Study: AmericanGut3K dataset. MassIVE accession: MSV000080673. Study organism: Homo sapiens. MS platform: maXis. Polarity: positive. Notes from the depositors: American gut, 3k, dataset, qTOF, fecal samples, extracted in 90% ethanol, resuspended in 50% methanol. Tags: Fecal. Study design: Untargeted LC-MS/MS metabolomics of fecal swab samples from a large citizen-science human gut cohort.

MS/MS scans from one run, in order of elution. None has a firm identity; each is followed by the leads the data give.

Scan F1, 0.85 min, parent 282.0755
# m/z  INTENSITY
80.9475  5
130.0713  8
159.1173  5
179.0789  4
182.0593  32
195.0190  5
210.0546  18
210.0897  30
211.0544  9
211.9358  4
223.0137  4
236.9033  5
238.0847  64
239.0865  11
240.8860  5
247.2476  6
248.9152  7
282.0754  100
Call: C16H12NO4+; most likely C16H11NO4 as [M+H]+. No structure assigned. A better scan would help confirm this. Confidence 0.76.
Annotated peaks: 182.0593 C12H8NO+ (C4H4O3 lost); 210.0546 C13H8NO2+ (C3H4O2 lost); 210.0897 C14H12NO+ (C2O3 lost); 238.0847 C15H12NO2+ (CO2 lost); 282.0754 C16H12NO4+ precursor

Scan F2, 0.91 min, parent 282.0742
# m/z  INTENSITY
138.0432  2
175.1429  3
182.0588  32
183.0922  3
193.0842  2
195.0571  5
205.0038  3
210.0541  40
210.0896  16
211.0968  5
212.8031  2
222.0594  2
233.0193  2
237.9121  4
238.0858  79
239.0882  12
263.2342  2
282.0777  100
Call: Formula candidates: C16H12NO4+ (50% of fragment height).

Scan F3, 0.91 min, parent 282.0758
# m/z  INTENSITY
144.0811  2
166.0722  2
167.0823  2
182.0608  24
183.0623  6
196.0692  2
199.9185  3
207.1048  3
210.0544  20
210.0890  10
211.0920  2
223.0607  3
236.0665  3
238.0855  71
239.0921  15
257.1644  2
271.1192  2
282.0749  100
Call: C16H12NO4+; most likely C16H11NO4 as [M+H]+. No structure assigned. A better scan would help confirm this. Confidence 0.76.
Annotated peaks: 182.0608 C12H8NO+ (C4H4O3 lost); 210.0544 C13H8NO2+ (C3H4O2 lost); 238.0855 C15H12NO2+ (CO2 lost); 282.0749 C16H12NO4+ precursor

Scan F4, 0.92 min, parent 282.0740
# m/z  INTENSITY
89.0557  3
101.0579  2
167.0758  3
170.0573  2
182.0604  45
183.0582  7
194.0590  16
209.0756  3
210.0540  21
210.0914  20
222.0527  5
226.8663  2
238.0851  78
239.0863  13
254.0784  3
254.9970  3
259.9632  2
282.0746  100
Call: Best ion formula, uncertain: C16H12NO4+. Confidence 0.81.
Annotated peaks: 182.0604 C12H8NO+ (C4H4O3 lost); 194.0590 C13H8NO+ (C3H4O3 lost); 210.0540 C13H8NO2+ (C3H4O2 lost); 210.0914 C14H12NO+ (C2O3 lost); 238.0851 C15H12NO2+ (CO2 lost); 282.0746 C16H12NO4+ precursor

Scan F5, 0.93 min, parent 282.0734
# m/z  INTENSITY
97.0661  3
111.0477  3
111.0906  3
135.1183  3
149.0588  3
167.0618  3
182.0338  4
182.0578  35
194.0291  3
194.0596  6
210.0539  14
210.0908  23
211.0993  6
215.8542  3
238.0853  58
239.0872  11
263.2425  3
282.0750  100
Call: Best ion formula, uncertain: C16H12NO4+. Confidence 0.75.
Annotated peaks: 194.0596 C13H8NO+ (C3H4O3 lost); 210.0539 C13H8NO2+ (C3H4O2 lost); 210.0908 C14H12NO+ (C2O3 lost); 238.0853 C15H12NO2+ (CO2 lost); 282.0750 C16H12NO4+ precursor

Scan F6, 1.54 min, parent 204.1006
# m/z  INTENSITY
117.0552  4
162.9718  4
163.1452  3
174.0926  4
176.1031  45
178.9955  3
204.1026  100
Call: Best ion formula, uncertain: C12H14NO2+. A better scan would help confirm this.

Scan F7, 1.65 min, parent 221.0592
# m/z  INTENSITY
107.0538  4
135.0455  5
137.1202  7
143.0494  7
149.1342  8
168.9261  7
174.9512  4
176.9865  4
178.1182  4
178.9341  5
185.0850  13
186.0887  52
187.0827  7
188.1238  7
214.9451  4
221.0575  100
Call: Composition C10H10ClN4+; not identified further. A better scan would help confirm this.

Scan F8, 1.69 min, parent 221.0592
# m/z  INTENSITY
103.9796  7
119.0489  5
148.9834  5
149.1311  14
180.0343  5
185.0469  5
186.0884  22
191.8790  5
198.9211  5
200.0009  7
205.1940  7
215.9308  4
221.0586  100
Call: Composition C10H10ClN4+; not identified further. A better scan would help confirm this.

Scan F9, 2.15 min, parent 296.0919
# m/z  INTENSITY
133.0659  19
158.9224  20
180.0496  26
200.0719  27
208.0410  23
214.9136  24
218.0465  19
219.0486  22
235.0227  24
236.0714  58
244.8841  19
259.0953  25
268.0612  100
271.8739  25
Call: Mass differences fit C2H4 to 268.0612, C2H4O2 to 236.0714.

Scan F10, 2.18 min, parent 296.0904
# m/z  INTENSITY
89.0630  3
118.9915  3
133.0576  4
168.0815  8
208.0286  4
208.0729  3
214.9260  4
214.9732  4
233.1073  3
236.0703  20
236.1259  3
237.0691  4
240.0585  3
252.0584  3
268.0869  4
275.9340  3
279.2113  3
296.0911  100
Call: Best ion formula, uncertain: C17H14NO4+. A better scan would help confirm this.

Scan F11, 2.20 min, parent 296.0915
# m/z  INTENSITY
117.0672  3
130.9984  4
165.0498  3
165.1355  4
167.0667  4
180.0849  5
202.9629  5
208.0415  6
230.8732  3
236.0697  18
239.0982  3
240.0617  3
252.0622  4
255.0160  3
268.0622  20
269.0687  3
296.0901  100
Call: Best ion formula, uncertain: C17H14NO4+.

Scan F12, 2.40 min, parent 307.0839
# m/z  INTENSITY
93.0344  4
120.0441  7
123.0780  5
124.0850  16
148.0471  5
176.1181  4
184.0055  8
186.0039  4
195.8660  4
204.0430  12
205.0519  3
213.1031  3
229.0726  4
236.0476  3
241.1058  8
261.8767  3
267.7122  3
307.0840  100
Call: Best ion formula, uncertain: C13H15N4O3S+. A better scan would help confirm this.

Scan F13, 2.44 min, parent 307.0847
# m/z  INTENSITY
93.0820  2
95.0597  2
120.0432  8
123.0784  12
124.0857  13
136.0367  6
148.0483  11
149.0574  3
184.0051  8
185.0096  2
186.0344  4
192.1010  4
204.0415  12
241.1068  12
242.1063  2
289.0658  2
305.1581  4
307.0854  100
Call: Tentatively Cc1cc(C)nc(NS(=O)(=O)c2ccc(NC=O)cc2)n1 (C13H14N4O3S, [M+H]+). Likely class: Benzene and substituted derivatives. Confidence 0.70.
Annotated peaks: 95.0597 C5H7N2+; 123.0784 C6H9N3+•; 124.0857 C6H10N3+ (C7H5NO3S lost); 136.0367 C5H4N4O+•; 149.0574 C7H7N3O+•; 184.0051 C7H6NO3S+ (C6H9N3 lost); 186.0344 C8H10O3S+•; 192.1010 C11H14NO2+ (C2HN3OS lost); 241.1068 C13H13N4O+ (H2O2S lost); 307.0854 C13H15N4O3S+ precursor
Possible structures for C13H14N4O3S [M+H]+ (probability): 70% Cc1cc(C)nc(NS(=O)(=O)c2ccc(NC=O)cc2)n1; 30% something else

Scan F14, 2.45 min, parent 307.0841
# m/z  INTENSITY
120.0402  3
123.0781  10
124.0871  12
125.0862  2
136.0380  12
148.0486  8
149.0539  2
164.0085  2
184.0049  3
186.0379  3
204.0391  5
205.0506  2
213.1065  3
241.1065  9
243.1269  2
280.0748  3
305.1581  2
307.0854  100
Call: C13H15N4O3S+; most likely C13H14N4O3S as [M+H]+. No structure assigned. A better scan would help confirm this. Confidence 0.88.
Annotated peaks: 123.0781 C6H9N3+•; 124.0871 C6H10N3+ (C7H5NO3S lost); 184.0049 C7H6NO3S+ (C6H9N3 lost); 186.0379 C11H8NS+ (C2H7N3O3 lost); 204.0391 C9H6N3O3+ (C4H9NS lost); 241.1065 C13H13N4O+ (H2O2S lost); 280.0748 C12H14N3O3S+ (HCN lost); 307.0854 C13H15N4O3S+ precursor
Possible structures for C13H14N4O3S [M+H]+ (probability): 16% Cc1cc(C)nc(NS(=O)(=O)c2ccc(NC=O)cc2)n1; 7% formylsulfamethin, Cc1cc(NS(=O)(=O)c2ccc(NC=O)cc2)nc(C)n1; 7% C=Nc1ccc(S(=O)(=O)Nc2nc(C)cc(C)n2)cc1O (in silico); 70% something else

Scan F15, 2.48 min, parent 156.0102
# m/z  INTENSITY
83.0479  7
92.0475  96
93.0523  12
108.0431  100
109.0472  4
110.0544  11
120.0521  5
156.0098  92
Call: Best ion formula, uncertain: C6H6NO2S+. A better scan would help confirm this.

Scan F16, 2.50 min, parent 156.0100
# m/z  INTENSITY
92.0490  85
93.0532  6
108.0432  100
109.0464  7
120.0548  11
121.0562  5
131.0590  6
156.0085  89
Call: Small ions: 92.0490 C6H6N+.

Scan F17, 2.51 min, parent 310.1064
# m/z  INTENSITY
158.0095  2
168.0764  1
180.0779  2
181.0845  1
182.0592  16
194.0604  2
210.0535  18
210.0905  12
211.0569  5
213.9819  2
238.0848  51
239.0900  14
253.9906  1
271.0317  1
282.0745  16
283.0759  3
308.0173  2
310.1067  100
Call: Best ion formula, uncertain: C18H16NO4+. Confidence 0.58.
Annotated peaks: 182.0592 C12H8NO+ (C6H8O3 lost); 194.0604 C13H8NO+ (C5H8O3 lost); 210.0535 C13H8NO2+ (C5H8O2 lost); 210.0905 C14H12NO+ (C4H4O3 lost); 238.0848 C15H12NO2+ (C3H4O2 lost); 282.0745 C16H12NO4+ (C2H4 lost); 310.1067 C18H16NO4+ precursor

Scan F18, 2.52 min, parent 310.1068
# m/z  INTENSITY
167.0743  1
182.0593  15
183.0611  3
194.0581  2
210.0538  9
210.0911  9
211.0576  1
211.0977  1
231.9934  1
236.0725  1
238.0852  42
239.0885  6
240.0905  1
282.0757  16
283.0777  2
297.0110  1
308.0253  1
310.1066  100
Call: Best ion formula, uncertain: C18H16NO4+. Confidence 0.58.
Annotated peaks: 182.0593 C12H8NO+ (C6H8O3 lost); 210.0538 C13H8NO2+ (C5H8O2 lost); 210.0911 C14H12NO+ (C4H4O3 lost); 238.0852 C15H12NO2+ (C3H4O2 lost); 282.0757 C16H12NO4+ (C2H4 lost); 310.1066 C18H16NO4+ precursor

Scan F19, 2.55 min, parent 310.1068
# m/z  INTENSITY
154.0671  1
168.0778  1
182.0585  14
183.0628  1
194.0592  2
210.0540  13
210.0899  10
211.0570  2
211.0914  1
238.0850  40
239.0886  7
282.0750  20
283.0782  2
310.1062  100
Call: Best ion formula, uncertain: C18H16NO4+. Confidence 0.58.
Annotated peaks: 182.0585 C12H8NO+ (C6H8O3 lost); 194.0592 C13H8NO+ (C5H8O3 lost); 210.0540 C13H8NO2+ (C5H8O2 lost); 210.0899 C14H12NO+ (C4H4O3 lost); 238.0850 C15H12NO2+ (C3H4O2 lost); 282.0750 C16H12NO4+ (C2H4 lost); 310.1062 C18H16NO4+ precursor

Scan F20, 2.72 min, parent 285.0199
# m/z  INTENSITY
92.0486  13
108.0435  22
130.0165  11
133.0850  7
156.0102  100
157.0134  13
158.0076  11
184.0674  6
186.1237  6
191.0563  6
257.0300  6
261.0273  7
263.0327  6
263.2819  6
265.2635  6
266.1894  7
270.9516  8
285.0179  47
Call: Tentatively Sulfaclozine, Nc1ccc(S(=O)(=O)Nc2cncc(Cl)n2)cc1 (C10H9ClN4O2S, [M+H]+). Likely class: Benzene and substituted derivatives. Confidence 0.56.
Annotated peaks: 92.0486 C6H6N+ (C4H4ClN3O2S lost); 108.0435 C6H6NO+ (C4H4ClN3OS lost); 130.0165 C4H5ClN3+ (C6H5NO2S lost); 156.0102 C6H6NO2S+ (C4H4ClN3 lost); 191.0563 C8H7N4O2+ (C2H3ClS lost); 285.0179 C10H10ClN4O2S+ precursor
Possible structures for C10H9ClN4O2S [M+H]+ (probability): 56% Sulfaclozine, Nc1ccc(S(=O)(=O)Nc2cncc(Cl)n2)cc1; 35% Sulfachloropyridazine, Nc1ccc(S(=O)(=O)Nc2ccc(Cl)nn2)cc1; 4% sulfachlorpyrazine, Nc1ccc(S(=O)(=O)Nc2cnc(Cl)cn2)cc1; 5% something else

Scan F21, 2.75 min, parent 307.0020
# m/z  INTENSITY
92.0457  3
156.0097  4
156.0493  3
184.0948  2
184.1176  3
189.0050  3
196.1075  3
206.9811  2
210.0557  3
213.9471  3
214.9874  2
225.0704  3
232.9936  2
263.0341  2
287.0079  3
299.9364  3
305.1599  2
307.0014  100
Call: Composition C10H9ClN4NaO2S+; not identified further. Another ion of the same compound would help confirm this.

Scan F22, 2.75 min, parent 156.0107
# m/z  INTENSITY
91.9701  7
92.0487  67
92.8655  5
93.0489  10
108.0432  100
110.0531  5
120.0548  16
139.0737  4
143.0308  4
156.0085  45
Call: Likely Sulfanilic acid, Nc1ccc(S(=O)(=O)O)cc1 (C6H7NO3S, [M+H-H2O]+). Confidence 0.85.
Annotated peaks: 92.0487 C6H6N+ from *c1ccc(N)cc1; 108.0432 C6H6NO+ (OS lost)
Possible structures for C6H7NO3S [M+H-H2O]+ (probability): 85% Sulfanilic acid, Nc1ccc(S(=O)(=O)O)cc1; 15% something else

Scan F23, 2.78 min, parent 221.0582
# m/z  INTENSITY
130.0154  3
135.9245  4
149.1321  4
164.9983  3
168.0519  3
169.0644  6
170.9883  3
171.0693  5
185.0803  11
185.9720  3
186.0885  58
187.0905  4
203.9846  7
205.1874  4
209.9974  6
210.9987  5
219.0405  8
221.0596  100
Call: C10H10ClN4+; most likely C10H9ClN4 as [M+H]+. No structure assigned. A better scan would help confirm this. Confidence 0.90.
Annotated peaks: 130.0154 C4H5ClN3+ (C6H5N lost); 186.0885 C10H10N4+•; 221.0596 C10H10ClN4+ precursor

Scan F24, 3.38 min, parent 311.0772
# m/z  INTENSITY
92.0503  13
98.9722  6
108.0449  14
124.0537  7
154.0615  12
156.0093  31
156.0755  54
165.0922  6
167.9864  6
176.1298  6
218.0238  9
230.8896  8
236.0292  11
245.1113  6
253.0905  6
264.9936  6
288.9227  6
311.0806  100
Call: Small ions: 108.0449 C6H6NO+, 92.0503 C6H6N+.

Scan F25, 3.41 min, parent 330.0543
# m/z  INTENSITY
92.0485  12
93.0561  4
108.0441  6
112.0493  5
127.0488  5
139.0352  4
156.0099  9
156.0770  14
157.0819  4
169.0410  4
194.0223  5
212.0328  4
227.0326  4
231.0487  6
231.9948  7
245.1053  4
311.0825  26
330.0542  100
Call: Small ions: 112.0493 C4H6N3O+, 92.0485 C6H6N+.
